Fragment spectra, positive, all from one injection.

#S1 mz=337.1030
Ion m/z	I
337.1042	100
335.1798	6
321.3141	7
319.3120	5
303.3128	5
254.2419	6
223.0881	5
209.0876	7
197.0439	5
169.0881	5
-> Best ion formula, uncertain: C18H18NaO5+. A better scan would help confirm this. It comes off at 518 s.

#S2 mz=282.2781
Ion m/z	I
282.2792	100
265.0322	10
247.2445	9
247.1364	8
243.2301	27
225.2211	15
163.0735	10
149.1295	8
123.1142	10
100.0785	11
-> Composition C18H36NO+; not identified further. A better scan would help confirm this. It comes off at 438 s.

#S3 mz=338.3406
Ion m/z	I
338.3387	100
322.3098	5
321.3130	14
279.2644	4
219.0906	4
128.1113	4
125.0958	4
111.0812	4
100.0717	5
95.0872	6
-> C22H44NO+; most likely C22H43NO as [M+H]+. No structure assigned. It comes off at 511 s.

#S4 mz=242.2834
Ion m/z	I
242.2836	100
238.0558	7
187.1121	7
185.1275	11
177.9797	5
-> Composition C16H36N+; not identified further. It comes off at 508 s.

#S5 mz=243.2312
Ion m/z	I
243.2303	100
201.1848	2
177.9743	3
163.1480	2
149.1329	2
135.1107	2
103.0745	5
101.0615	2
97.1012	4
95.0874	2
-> C15H31O2+; most likely C15H30O2 as [M+H]+. No structure assigned. It comes off at 441 s.

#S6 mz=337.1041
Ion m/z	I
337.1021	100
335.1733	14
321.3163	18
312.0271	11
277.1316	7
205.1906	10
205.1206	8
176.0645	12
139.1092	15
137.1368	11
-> Best ion formula, uncertain: C18H18NaO5+. A better scan would help confirm this. It comes off at 513 s.

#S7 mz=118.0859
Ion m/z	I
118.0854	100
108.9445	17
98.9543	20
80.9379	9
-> Best ion formula, uncertain: C5H12NO2+. It comes off at 503 s.

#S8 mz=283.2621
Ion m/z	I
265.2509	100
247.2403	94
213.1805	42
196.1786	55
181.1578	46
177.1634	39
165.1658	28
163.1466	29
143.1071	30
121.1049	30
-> Composition C18H35O2+; not identified further. Some main peaks are unassigned, so the spectrum may be mixed. It comes off at 471 s.

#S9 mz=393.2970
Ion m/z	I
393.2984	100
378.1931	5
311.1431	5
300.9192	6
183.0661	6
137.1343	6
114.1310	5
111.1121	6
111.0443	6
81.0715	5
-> Best ion formula, uncertain: C24H41O4+. A better scan would help confirm this. It comes off at 514 s.

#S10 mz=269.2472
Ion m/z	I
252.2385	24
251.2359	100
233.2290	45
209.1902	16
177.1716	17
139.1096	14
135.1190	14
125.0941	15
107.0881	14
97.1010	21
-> Composition C17H33O2+; not identified further. It comes off at 453 s.

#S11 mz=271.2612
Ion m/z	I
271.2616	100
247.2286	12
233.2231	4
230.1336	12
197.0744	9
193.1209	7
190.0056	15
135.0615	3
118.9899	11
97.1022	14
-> Composition C17H35O2+; not identified further. A better scan would help confirm this. It comes off at 473 s.

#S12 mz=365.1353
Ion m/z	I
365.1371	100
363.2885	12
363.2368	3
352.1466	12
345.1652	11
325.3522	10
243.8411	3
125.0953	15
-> Best ion formula, uncertain: C20H22NaO5+. Another ion of the same compound would help confirm this. It comes off at 522 s.

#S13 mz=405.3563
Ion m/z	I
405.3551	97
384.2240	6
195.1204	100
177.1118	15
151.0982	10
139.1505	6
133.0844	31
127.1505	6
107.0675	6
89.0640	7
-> Composition C23H49O5+; not identified further. A better scan would help confirm this. It comes off at 466 s.

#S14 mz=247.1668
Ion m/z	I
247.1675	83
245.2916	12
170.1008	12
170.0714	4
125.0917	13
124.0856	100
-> Composition C12H19N6+; not identified further. A better scan would help confirm this. Confidence 0.96. It comes off at 490 s.
Assigned peaks: 247.1675 precursor | 124.0856 C6H10N3+

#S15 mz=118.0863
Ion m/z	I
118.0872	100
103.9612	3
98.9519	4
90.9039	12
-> Composition C5H12NO2+; not identified further. It comes off at 484 s.

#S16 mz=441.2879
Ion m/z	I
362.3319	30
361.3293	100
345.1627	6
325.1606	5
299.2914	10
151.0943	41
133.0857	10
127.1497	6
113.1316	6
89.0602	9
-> C21H45O7S+; most likely C21H44O7S as [M+H]+. No structure assigned. A better scan would help confirm this. Confidence 0.70. It comes off at 441 s.
Assigned peaks: 361.3293 C21H45O4+ (SO3 lost) | 133.0857 C6H13O3+ | 113.1316 C8H17+ | 89.0602 C4H9O2+
Candidates for C21H44O7S [M+H]+, with the chance of each: 2-[2-(2-pentadecoxyethoxy)ethoxy]ethyl hydrogen sulfate, CCCCCCCCCCCCCCCOCCOCCOCCOS(=O)(=O)O, p=24% | none of these, p=76%

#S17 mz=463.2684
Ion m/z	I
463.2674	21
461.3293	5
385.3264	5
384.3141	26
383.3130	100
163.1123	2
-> Tentatively 2-[2-(2-pentadecoxyethoxy)ethoxy]ethyl hydrogen sulfate, CCCCCCCCCCCCCCCOCCOCCOCCOS(=O)(=O)O or a related isomer (C21H44O7S, [M+Na]+). Class: Organic sulfuric acids and derivatives. Confidence 0.69. It comes off at 438 s.
Assigned peaks: 463.2674 precursor | 383.3130 C21H44NaO4+ (SO3 lost)
Candidates for C21H44O7S [M+Na]+, with the chance of each: 2-[2-(2-pentadecoxyethoxy)ethoxy]ethyl hydrogen sulfate, CCCCCCCCCCCCCCCOCCOCCOCCOS(=O)(=O)O, p=69% | none of these, p=31%

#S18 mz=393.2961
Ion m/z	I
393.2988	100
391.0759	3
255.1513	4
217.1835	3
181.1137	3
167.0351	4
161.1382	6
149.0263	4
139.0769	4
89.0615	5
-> Best ion formula, uncertain: C22H42NaO4+. A better scan would help confirm this. It comes off at 513 s.

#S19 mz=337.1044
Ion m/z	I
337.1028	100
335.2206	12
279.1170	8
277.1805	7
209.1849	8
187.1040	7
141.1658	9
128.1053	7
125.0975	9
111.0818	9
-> Best ion formula, uncertain: C18H18NaO5+. A better scan would help confirm this. It comes off at 519 s.

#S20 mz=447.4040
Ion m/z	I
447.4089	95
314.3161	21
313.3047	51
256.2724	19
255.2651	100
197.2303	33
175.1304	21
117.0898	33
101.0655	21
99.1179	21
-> Fragments with one fitting formula: 99.1179 C7H15+. It comes off at 519 s.

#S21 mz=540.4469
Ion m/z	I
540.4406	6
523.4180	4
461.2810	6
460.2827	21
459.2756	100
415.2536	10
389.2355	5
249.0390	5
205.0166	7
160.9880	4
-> Best ion formula, uncertain: C28H62NO8+. A better scan would help confirm this. Some main peaks are unassigned, so the spectrum may be mixed. It comes off at 444 s.

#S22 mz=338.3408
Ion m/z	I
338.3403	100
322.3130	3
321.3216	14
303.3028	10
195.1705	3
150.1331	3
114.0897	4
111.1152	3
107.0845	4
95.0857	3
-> Composition C22H44NO+; not identified further. It comes off at 504 s.

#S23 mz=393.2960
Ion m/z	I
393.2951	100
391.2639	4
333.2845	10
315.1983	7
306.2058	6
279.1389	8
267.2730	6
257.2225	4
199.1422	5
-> Best ion formula, uncertain: C22H42NaO4+. A better scan would help confirm this. It comes off at 517 s.

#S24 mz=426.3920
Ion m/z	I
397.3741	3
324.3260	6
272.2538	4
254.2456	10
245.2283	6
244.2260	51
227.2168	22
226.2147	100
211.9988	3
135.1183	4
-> Best ion formula, uncertain: C26H52NO3+. A better scan would help confirm this. Confidence 0.83. It comes off at 523 s.
Assigned peaks: 324.3260 C21H42NO+ | 254.2456 C16H32NO+ | 244.2260 C14H30NO2+ | 226.2147 C14H28NO+

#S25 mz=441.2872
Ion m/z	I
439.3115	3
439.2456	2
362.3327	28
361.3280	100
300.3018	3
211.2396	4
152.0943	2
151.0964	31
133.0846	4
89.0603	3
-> C21H45O7S+; most likely C21H44O7S as [M+H]+. No structure assigned. A better scan would help confirm this. Confidence 0.70. It comes off at 439 s.
Assigned peaks: 361.3280 C21H45O4+ (SO3 lost) | 151.0964 C6H15O4+
Candidates for C21H44O7S [M+H]+, with the chance of each: 2-[2-(2-pentadecoxyethoxy)ethoxy]ethyl hydrogen sulfate, CCCCCCCCCCCCCCCOCCOCCOCCOS(=O)(=O)O, p=27% | CCCCCCC(CCCC)COCCOCCOCCOCCCS(=O)(=O)O, p=9% | none of these, p=64%

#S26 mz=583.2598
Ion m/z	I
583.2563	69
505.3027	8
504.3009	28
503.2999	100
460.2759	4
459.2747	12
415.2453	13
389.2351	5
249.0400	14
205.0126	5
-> Ranked ion formulas (unconfirmed): C27H45NaO10P+ (94% of fragment height). It comes off at 449 s.

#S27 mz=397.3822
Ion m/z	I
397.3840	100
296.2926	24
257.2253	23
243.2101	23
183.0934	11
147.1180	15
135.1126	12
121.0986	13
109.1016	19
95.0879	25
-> Best ion formula, uncertain: C29H49+. A better scan would help confirm this. It comes off at 500 s.

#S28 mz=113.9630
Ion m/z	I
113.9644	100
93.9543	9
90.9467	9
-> Reads as inorganic or metal-containing ion. Confidence 0.80. It comes off at 475 s.

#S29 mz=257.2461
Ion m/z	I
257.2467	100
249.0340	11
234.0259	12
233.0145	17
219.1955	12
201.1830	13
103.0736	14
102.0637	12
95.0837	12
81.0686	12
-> Best ion formula, uncertain: C16H33O2+. It comes off at 455 s.

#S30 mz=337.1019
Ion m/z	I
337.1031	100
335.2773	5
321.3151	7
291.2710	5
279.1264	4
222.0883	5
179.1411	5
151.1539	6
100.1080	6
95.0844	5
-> Best ion formula, uncertain: C18H18NaO5+. A better scan would help confirm this. It comes off at 516 s.

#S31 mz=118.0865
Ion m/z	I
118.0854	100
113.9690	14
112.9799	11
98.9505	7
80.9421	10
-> Best ion formula, uncertain: C5H12NO2+. It comes off at 485 s.

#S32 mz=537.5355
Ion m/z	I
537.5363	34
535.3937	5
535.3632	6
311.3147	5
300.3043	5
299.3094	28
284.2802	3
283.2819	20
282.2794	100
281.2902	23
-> Tentatively N-[2-(hexadecanoylamino)ethyl]hexadecanamide, CCCCCCCCCCCCCCCC(=O)NCCNC(=O)CCCCCCCCCCCCCCC or a related isomer (C34H68N2O2, [M+H]+). Class: Fatty Acyls. A better scan would help confirm this. Confidence 0.59. It comes off at 503 s.
Assigned peaks: 537.5363 precursor | 282.2794 C18H36NO+
Candidates for C34H68N2O2 [M+H]+, with the chance of each: N-[2-(hexadecanoylamino)ethyl]hexadecanamide, CCCCCCCCCCCCCCCC(=O)NCCNC(=O)CCCCCCCCCCCCCCC, p=59% | none of these, p=41%

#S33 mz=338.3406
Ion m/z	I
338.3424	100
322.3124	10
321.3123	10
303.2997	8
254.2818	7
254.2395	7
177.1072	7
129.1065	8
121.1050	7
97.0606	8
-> A weak lead: FA 22:1 amide, C22H43NO, [M+H]+. It comes off at 512 s.

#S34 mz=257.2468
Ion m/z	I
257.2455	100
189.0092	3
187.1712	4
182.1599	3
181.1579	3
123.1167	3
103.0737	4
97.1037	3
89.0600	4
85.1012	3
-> C16H33O2+; most likely C16H32O2 as [M+H]+. No structure assigned. It comes off at 462 s.

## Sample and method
Sample origin: Homo sapiens
Instrument: maXis
Preparation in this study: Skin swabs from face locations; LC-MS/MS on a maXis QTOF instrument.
Treatment: Colgate facial cleanser
Material: facial skin swab
Time: day 14, 84 hours after use
Data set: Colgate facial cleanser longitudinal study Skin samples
